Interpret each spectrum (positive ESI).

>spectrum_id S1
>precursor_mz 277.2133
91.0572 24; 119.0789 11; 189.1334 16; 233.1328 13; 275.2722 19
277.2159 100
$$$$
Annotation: Ion formula probably C18H29O2+. This scan alone may not settle the call. Retention 442 s.

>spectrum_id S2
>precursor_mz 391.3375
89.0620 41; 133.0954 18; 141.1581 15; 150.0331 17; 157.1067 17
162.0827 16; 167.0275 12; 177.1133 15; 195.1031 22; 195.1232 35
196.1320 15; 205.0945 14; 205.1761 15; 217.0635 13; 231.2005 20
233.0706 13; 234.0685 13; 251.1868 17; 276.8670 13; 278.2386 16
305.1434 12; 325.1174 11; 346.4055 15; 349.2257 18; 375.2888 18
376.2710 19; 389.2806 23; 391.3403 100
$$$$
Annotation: Ion formula probably C22H47O5+. This scan alone may not settle the call. Much of the strong signal is not assigned to this ion. Retention 441 s.

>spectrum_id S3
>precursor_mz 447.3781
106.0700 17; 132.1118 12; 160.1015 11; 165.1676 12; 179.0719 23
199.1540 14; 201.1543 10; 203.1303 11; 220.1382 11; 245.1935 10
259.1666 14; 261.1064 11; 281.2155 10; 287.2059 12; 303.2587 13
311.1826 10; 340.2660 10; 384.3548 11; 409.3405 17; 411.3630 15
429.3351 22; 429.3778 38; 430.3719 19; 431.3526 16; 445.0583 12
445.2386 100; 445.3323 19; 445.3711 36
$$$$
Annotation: Ion formula probably C29H51O3+. This scan alone may not settle the call. Much of the strong signal is not assigned to this ion. Retention 455 s.

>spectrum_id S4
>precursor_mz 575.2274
117.0893 11 C6H13O2+; 119.0844 11; 133.0968 15; 145.0650 12 C10H9O+; 164.0767 14
169.1227 13 C10H17O2+; 213.1659 10 C16H21+; 233.0844 20; 235.0064 13; 261.1084 51 C13H18NaO4+
262.1104 9; 263.0152 10; 278.2063 9; 279.2151 13; 311.2092 12
335.2244 12 C20H31O4+; 337.0036 10; 337.1019 93 C18H18NaO5+; 338.1344 11; 365.0643 9
365.0877 11; 365.1369 100; 366.1514 10; 383.1896 12 C23H27O5+ (C8H9NaO4 lost); 505.2451 21
537.4194 10; 572.3927 13; 573.4287 16
$$$$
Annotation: Likely formula C31H36O9 ([M+Na]+, ion C31H36NaO9+). This scan alone may not settle the call. Retention 452 s.

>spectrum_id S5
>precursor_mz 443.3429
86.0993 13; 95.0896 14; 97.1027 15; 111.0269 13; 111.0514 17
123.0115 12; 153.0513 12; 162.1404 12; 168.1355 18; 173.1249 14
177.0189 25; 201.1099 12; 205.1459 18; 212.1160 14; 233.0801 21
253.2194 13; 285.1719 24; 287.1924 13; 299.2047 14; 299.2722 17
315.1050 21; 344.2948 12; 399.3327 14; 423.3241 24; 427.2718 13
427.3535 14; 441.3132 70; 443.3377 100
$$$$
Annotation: Small ions: 97.1027 C7H13+. Retention 442 s.

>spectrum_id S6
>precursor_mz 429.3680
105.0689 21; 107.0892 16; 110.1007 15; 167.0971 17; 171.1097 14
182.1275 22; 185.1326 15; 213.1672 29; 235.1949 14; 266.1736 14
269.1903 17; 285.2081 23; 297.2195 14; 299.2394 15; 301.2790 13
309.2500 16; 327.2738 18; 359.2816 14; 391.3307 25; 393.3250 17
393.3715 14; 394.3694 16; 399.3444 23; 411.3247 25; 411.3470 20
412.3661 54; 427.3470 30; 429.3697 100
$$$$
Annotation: Ion formula probably C29H49O2+. This scan alone may not settle the call. Much of the strong signal is not assigned to this ion. Retention 454 s.

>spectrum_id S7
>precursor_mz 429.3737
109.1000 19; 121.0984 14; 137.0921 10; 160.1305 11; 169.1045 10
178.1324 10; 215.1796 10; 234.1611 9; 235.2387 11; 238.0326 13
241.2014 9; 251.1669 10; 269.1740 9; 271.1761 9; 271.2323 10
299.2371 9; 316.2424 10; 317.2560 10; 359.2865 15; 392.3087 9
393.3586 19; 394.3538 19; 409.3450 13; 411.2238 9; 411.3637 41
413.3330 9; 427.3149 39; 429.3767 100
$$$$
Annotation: Ion formula probably C29H49O2+. Retention 453 s.

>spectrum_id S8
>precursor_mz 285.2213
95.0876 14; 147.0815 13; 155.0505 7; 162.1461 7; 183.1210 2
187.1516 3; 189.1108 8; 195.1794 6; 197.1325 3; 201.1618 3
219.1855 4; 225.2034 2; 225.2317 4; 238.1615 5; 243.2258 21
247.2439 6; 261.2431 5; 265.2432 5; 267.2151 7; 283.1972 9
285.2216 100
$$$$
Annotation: Ion formula probably C18H30NaO+. This ion alone may not settle the call. Retention 438 s.

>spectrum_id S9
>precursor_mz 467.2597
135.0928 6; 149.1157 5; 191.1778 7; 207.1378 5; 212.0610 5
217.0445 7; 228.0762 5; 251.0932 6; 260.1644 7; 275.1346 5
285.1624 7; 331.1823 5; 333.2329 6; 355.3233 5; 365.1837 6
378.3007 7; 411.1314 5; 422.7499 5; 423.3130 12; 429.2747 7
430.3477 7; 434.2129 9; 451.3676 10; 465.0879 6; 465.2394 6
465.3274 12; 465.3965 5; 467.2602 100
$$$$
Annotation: Small ions: 149.1157 C7H17O3+. Retention 448 s.

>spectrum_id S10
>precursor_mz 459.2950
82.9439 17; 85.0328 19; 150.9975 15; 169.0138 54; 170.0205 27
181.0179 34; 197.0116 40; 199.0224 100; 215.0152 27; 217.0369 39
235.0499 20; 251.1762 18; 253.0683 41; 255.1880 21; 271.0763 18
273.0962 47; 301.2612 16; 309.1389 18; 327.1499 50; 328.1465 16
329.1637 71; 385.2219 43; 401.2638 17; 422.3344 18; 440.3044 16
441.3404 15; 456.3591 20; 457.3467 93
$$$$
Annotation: Ion formula probably C24H43O8+. This scan alone may not settle the call. Much of the strong signal is not assigned to this ion. Retention 449 s.

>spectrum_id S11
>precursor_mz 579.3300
162.9785 4 C4H4O5P+; 170.9820 3; 180.9907 50 C4H6O6P+; 188.9940 6 C6H6O5P+; 191.0079 4
198.9952 5; 207.0083 3; 216.9881 14 C7H6O6P+; 219.0061 11; 235.0013 42
237.0482 6; 244.9837 16 C8H6O7P+; 245.9851 5; 262.9947 100; 264.0016 13
281.0100 3; 293.1162 6; 319.0581 17; 347.1194 3; 349.1776 7 C16H30O6P+
375.1143 9; 393.1319 8 C16H26O9P+ (C12H26O lost); 449.1931 30 C20H34O9P+ (C8H18O lost); 450.2031 9; 505.2530 30 C24H42O9P+ (C4H10O lost)
506.2596 7; 523.2672 10 C24H44O10P+ (C4H8 lost); 579.3253 59 C28H52O10P+ (precursor)
$$$$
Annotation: Ion formula probably C28H52O10P+. Retention 445 s.

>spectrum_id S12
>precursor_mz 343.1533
104.9975 3; 105.0339 12 C7H5O+; 163.0415 3; 163.0758 100 C10H11O2+ (C10H12O3 lost); 164.0725 11
165.0704 3; 177.1643 3; 181.1577 3; 219.1573 2; 242.2224 2
283.2461 2; 301.1409 2; 306.1999 2; 307.3040 3; 325.2273 4
328.8831 1; 341.2267 3; 341.2554 2
$$$$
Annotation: Likely Di(propylene glycol) dibenzoate, CC(COCC(C)OC(=O)c1ccccc1)OC(=O)c1ccccc1 or a close isomer (C20H22O5, [M+H]+). Class: Benzene and substituted derivatives. Retention 441 s.
Candidates for C20H22O5 [M+H]+, with the chance of each: Di(propylene glycol) dibenzoate, CC(COCC(C)OC(=O)c1ccccc1)OC(=O)c1ccccc1: 33%; 2-(2-benzoyloxypropoxy)propyl benzoate, CC(COC(=O)c1ccccc1)OCC(C)OC(=O)c1ccccc1: 9%; 3-(3-benzoyloxypropoxy)propyl benzoate, O=C(OCCCOCCCOC(=O)c1ccccc1)c1ccccc1: 8%; 2-(1-benzoyloxypropan-2-yloxy)propyl benzoate, CC(COC(=O)c1ccccc1)OC(C)COC(=O)c1ccccc1: 8%; none of these: 42%

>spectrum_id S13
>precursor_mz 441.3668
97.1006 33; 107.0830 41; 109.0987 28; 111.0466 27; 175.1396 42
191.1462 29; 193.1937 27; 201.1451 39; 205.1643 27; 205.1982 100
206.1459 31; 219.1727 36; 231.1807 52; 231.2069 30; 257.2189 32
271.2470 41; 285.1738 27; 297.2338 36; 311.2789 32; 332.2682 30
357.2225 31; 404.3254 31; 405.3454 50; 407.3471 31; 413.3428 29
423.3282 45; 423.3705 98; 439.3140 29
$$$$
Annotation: Ion formula probably C30H49O2+. This scan alone may not settle the call. Much of the strong signal is not assigned to this ion. Retention 451 s.

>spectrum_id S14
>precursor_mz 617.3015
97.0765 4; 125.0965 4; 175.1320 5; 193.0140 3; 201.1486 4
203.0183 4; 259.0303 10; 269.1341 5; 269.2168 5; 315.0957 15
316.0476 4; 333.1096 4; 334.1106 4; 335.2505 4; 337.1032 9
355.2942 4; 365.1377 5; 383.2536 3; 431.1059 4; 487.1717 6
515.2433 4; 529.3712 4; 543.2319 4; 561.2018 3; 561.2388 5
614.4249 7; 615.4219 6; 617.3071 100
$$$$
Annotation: Losses from the precursor: C4H8 to 561.2388. Small ions: 97.0765 C5H9N2+. Retention 451 s.

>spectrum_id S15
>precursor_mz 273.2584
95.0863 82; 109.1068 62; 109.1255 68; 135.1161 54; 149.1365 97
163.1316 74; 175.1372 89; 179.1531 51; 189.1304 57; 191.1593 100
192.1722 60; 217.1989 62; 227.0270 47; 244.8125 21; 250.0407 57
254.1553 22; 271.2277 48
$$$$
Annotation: Small ions: 95.0863 C7H11+. Retention 452 s.

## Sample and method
Source: Homo sapiens
Instrument: maXis
Extract: 80% methanol
Method: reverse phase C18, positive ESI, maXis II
Clinical group: deceased
Treatment: decomposition of donor body outdoors
Material: skin swab
Title: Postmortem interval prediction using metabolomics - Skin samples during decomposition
